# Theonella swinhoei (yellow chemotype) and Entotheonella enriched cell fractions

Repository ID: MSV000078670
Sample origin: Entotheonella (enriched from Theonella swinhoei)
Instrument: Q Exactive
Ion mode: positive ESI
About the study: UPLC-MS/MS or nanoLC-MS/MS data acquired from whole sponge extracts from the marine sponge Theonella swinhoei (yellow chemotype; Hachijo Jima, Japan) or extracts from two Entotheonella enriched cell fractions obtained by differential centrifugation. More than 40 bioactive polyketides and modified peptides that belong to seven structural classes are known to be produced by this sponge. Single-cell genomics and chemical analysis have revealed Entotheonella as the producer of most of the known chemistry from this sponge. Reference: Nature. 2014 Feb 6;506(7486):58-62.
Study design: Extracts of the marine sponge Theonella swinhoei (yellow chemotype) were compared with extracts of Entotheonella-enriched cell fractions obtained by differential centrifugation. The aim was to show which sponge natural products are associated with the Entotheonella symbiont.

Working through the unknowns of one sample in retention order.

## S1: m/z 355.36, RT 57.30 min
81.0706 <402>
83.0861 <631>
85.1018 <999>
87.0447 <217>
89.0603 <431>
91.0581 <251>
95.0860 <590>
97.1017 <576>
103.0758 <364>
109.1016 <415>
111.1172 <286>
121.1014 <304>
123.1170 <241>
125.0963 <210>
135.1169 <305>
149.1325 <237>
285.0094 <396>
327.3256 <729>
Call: Fragments with one fitting formula: 149.1325 C11H17+, 135.1169 C10H15+, 125.0963 C8H13O+, 123.1170 C9H15+, 121.1014 C9H13+, 111.1172 C8H15+, 109.1016 C8H13+, 103.0758 C5H11O2+, 97.1017 C7H13+, 95.0860 C7H11+, 89.0603 C4H9O2+, 87.0447 C4H7O2+, 85.1018 C6H13+, 83.0861 C6H11+, 81.0706 C6H9+. No formula scored well. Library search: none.

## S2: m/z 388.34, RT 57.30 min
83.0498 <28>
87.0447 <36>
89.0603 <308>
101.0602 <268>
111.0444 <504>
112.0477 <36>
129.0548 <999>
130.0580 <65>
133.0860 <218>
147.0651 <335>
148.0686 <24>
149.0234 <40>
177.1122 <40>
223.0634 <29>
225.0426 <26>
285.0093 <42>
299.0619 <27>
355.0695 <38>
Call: Fragments with one fitting formula: 129.0548 C6H9O3+, 111.0444 C6H7O2+, 101.0602 C5H9O2+, 89.0603 C4H9O2+. No formula scored well. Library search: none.

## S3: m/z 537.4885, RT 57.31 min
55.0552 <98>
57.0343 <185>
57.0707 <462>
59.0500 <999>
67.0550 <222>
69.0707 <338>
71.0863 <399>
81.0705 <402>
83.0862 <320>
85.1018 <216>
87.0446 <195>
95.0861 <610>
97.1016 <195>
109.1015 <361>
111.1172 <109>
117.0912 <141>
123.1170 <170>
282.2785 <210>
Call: Fragments with one fitting formula: 123.1170 C9H15+, 117.0912 C6H13O2+, 111.1172 C8H15+, 109.1015 C8H13+, 97.1016 C7H13+, 95.0861 C7H11+, 87.0446 C4H7O2+, 85.1018 C6H13+, 83.0862 C6H11+, 81.0705 C6H9+, 71.0863 C5H11+, 69.0707 C5H9+, 67.0550 C5H7+, 59.0500 C3H7O+, 57.0707 C4H9+, 57.0343 C3H5O+. No formula scored well. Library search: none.

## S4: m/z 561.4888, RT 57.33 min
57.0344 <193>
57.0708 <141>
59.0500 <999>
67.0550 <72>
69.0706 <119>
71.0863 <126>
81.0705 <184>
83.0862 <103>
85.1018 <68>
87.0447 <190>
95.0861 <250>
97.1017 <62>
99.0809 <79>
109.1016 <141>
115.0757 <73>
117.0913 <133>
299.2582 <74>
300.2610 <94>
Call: Fragments with one fitting formula: 117.0913 C6H13O2+, 115.0757 C6H11O2+, 109.1016 C8H13+, 99.0809 C6H11O+, 97.1017 C7H13+, 95.0861 C7H11+, 87.0447 C4H7O2+, 85.1018 C6H13+, 83.0862 C6H11+, 81.0705 C6H9+, 71.0863 C5H11+, 69.0706 C5H9+, 67.0550 C5H7+, 59.0500 C3H7O+. No formula scored well. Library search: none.

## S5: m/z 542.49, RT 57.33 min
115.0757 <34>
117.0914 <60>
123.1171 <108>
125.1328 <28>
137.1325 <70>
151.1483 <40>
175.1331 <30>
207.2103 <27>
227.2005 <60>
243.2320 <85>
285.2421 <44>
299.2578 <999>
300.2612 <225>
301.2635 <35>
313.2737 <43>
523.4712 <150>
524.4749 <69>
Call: Fragments with one fitting formula: 137.1325 C10H17+, 123.1171 C9H15+, 117.0914 C6H13O2+. No formula scored well. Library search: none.

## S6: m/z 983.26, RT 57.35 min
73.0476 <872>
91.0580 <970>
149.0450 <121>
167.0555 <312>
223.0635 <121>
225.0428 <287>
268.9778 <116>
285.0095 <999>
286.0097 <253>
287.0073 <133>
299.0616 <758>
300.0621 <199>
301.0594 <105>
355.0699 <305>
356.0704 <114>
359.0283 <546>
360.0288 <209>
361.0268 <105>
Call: Reads as siloxane background ion. Confidence 0.95.

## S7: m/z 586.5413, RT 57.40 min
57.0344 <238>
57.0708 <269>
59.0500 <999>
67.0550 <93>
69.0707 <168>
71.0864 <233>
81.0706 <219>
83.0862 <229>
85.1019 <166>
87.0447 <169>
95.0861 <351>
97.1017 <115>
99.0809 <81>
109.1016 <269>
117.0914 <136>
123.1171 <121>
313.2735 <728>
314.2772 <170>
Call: Fragments with one fitting formula: 123.1171 C9H15+, 117.0914 C6H13O2+, 109.1016 C8H13+, 99.0809 C6H11O+, 97.1017 C7H13+, 95.0861 C7H11+, 87.0447 C4H7O2+, 85.1019 C6H13+, 83.0862 C6H11+, 81.0706 C6H9+, 71.0864 C5H11+, 69.0707 C5H9+, 67.0550 C5H7+, 59.0500 C3H7O+. No formula scored well. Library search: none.

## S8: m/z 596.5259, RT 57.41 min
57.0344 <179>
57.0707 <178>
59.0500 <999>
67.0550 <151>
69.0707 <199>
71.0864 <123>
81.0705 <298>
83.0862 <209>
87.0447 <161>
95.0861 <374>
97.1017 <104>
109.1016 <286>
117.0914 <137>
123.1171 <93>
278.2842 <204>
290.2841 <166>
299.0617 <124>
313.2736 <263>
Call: Fragments with one fitting formula: 123.1171 C9H15+, 117.0914 C6H13O2+, 109.1016 C8H13+, 97.1017 C7H13+, 95.0861 C7H11+, 87.0447 C4H7O2+, 83.0862 C6H11+, 81.0705 C6H9+, 71.0864 C5H11+, 69.0707 C5H9+, 67.0550 C5H7+, 59.0500 C3H7O+. No formula scored well. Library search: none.
